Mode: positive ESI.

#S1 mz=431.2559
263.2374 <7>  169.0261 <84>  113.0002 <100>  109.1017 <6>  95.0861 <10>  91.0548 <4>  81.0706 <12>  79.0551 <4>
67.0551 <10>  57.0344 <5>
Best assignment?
Formula candidates: C22H40O6P+ 0.69; C24H40KO4+ 0.11. If right, neutral C22H39O6P, [M+H]+. If C22H40O6P+: fragments: 263.2374 C18H31O+, 169.0261 C4H10O5P+, 113.0002 CH6O4P+, 109.1017 C8H13+, 95.0861 C7H11+, 91.0548 C7H7+, 81.0706 C6H9+, 79.0551 C6H7+, 67.0551 C5H7+, 57.0344 C3H5O+. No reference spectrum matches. Energy setting: 27.5.

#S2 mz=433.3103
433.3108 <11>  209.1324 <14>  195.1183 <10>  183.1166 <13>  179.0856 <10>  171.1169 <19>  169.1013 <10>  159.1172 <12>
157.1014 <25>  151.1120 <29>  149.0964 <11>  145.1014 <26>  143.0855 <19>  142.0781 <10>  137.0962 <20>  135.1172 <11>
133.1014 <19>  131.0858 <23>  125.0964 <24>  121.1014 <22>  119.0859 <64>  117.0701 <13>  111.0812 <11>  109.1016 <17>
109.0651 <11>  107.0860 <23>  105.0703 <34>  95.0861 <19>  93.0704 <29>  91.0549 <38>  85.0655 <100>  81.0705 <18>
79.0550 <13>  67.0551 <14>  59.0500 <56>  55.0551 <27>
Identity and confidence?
Ion formula probably C30H41O2+. Class: Prenol lipids. (p = 0.81). Energy setting: 27.5.
Possible structures for C30H42O3 [M+H-H2O]+ (probability): CC(C=CC=C(C)C=CC1=C(C)CC(O)CC1(C)C)=CC=CC=C(C)C=CC(=O)C(C)(C)O, p=0.06; CC(C=CC=C(C)C=CC12OC1(C)CC(O)CC2(C)C)=CC=CC=C(C)C=CC=C(C)CO (in silico), p=0.05; something else, p=0.89
Assigned peaks: 55.0551 C4H7+; 59.0500 C3H7O+; 67.0551 C5H7+; 79.0550 C6H7+; 81.0705 C6H9+; 85.0655 C5H9O+; 91.0549 C7H7+; 93.0704 C7H9+; 95.0861 C7H11+; 105.0703 C8H9+; 107.0860 C8H11+; 109.0651 C7H9O+; 109.1016 C8H13+; 111.0812 C7H11O+; 117.0701 C9H9+; 119.0859 C9H11+; 121.1014 C9H13+; 125.0964 C8H13O+; 131.0858 C10H11+; 133.1014 C10H13+; 135.1172 C10H15+; 137.0962 C9H13O+; 142.0781 C11H10+•; 143.0855 C11H11+; 145.1014 C11H13+; 149.0964 C10H13O+; 151.1120 C10H15O+; 157.1014 C12H13+; 159.1172 C12H15+; 169.1013 C13H13+; 171.1169 C13H15+; 179.0856 C14H11+; 183.1166 C14H15+; 195.1183 C15H15+; 209.1324 C16H17+; 433.3108 precursor

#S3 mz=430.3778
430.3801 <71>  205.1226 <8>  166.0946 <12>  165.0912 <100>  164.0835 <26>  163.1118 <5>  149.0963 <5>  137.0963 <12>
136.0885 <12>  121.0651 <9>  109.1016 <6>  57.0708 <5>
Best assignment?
Small ions: 163.1118 C11H15O+, 137.0963 C9H13O+, 121.0651 C8H9O+, 109.1016 C8H13+. No confident formula. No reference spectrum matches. Energy setting: 27.5.

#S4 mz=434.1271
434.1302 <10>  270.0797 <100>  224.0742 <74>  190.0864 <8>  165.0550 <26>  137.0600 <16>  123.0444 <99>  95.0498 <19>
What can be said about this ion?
Formula candidates: C21H24NO7S+ 0.84. If C21H24NO7S+: fragments: 270.0797 C12H16NO4S+, 224.0742 C11H14NO2S+, 190.0864 C11H12NO2+, 165.0550 C9H9O3+, 137.0600 C8H9O2+, 123.0444 C7H7O2+, 95.0498 C6H7O+. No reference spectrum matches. Energy setting: 27.5.

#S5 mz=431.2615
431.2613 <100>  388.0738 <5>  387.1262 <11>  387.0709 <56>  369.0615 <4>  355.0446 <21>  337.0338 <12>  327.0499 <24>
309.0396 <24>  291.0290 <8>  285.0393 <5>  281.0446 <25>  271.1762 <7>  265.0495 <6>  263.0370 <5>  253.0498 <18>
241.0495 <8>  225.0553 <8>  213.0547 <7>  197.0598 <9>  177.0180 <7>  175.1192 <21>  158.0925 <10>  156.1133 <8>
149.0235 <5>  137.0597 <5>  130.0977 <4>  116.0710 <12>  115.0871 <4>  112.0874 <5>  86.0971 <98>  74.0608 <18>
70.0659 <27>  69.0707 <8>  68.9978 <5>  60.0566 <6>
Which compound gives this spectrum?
Small ions: 158.0925 C6H12N3O2+, 156.1133 C7H14N3O+, 116.0710 C5H10NO2+, 86.0971 C5H12N+. Often a marker: 86.0971 (leucine or isoleucine immonium); isomers are possible. No confident formula. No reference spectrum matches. Energy setting: 27.5.

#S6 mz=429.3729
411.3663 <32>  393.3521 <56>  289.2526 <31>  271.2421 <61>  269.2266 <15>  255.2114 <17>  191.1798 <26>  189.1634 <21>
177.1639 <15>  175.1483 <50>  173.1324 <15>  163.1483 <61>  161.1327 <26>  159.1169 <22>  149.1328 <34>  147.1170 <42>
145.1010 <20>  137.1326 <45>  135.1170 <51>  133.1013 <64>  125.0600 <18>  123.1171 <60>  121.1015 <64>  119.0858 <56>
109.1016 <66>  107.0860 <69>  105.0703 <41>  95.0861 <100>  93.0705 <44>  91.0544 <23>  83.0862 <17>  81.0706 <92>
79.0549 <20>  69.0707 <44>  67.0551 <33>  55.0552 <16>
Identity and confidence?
Ion C29H49O2+, likely [M+H]+ of C29H48O2; structure open. (p = 0.83). Energy setting: 27.5.
Possible structures for C29H48O2 [M+H]+ (probability): C=C(C)C1CCC2C3CCC(C(C)CCCC(C)C)C3(C)CCC2C12CCC(=O)OC2, p=0.06; CC(C)CCCC(C)C1CCC2C3CCC4CC5OC(=O)CC5CC4(C)C3CCC12C, p=0.03; Stigmastane-3,6-dione, CCC(CCC(C)C1CCC2C3CC(=O)C4CC(=O)CCC4(C)C3CCC12C)C(C)C, p=0.03; something else, p=0.88
Assigned peaks: 55.0552 C4H7+; 67.0551 C5H7+; 69.0707 C5H9+; 79.0549 C6H7+; 81.0706 C6H9+; 83.0862 C6H11+; 91.0544 C7H7+; 93.0705 C7H9+; 95.0861 C7H11+; 105.0703 C8H9+; 107.0860 C8H11+; 109.1016 C8H13+; 119.0858 C9H11+; 121.1015 C9H13+; 123.1171 C9H15+; 125.0600 C7H9O2+; 133.1013 C10H13+; 135.1170 C10H15+; 137.1326 C10H17+; 145.1010 C11H13+; 147.1170 C11H15+; 149.1328 C11H17+; 159.1169 C12H15+; 161.1327 C12H17+; 163.1483 C12H19+; 173.1324 C13H17+; 175.1483 C13H19+; 177.1639 C13H21+; 189.1634 C14H21+; 191.1798 C14H23+; 255.2114 C19H27+; 269.2266 C20H29+; 271.2421 C20H31+; 289.2526 C20H33O+; 393.3521 C29H45+ (2 H2O lost)

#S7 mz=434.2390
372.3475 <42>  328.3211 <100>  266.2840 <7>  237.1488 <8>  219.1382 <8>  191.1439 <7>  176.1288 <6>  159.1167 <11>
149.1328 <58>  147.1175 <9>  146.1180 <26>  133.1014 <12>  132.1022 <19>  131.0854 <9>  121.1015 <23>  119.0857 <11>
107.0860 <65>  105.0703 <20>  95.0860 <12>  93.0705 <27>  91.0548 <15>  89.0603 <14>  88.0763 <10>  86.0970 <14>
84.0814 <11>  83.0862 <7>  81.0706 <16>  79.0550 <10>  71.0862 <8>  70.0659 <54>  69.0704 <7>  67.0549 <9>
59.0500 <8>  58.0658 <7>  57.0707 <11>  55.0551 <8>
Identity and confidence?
Small ions: 159.1167 C12H15+, 149.1328 C11H17+, 147.1175 C11H15+, 146.1180 C7H16NO2+, 133.1014 C10H13+, 132.1022 C6H14NO2+, 131.0854 C10H11+, 121.1015 C9H13+, 119.0857 C9H11+, 107.0860 C8H11+, 105.0703 C8H9+, 95.0860 C7H11+, 93.0705 C7H9+, 91.0548 C7H7+, 89.0603 C4H9O2+, 88.0763 C4H10NO+, 86.0970 C5H12N+, 84.0814 C5H10N+, 81.0706 C6H9+, 71.0862 C5H11+, 69.0704 C5H9+. Often a marker: 91.0548 (benzyl or tropylium); isomers are possible. No confident formula. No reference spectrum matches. Energy setting: 27.5.

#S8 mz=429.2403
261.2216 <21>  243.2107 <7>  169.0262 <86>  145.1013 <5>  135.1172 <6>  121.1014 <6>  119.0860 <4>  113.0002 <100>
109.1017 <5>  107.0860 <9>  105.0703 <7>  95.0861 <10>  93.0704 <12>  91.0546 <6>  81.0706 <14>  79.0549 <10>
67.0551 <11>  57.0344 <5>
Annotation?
Formula candidates: C22H38O6P+ 0.60; C27H34NaO3+ 0.08. If right, neutral C22H37O6P, [M+H]+. If C22H38O6P+: peaks explained: 261.2216 C18H29O+, 243.2107 C18H27+, 169.0262 C4H10O5P+, 145.1013 C11H13+, 135.1172 C10H15+, 121.1014 C9H13+, 119.0860 C9H11+, 113.0002 CH6O4P+, 109.1017 C8H13+, 107.0860 C8H11+, 105.0703 C8H9+, 95.0861 C7H11+, 93.0704 C7H9+, 91.0546 C7H7+, 81.0706 C6H9+, 79.0549 C6H7+, 67.0551 C5H7+, 57.0344 C3H5O+. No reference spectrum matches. Energy setting: 27.5.

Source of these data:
Study organism: Adiantum capillus-veneris
Instrument: Q Exactive
Data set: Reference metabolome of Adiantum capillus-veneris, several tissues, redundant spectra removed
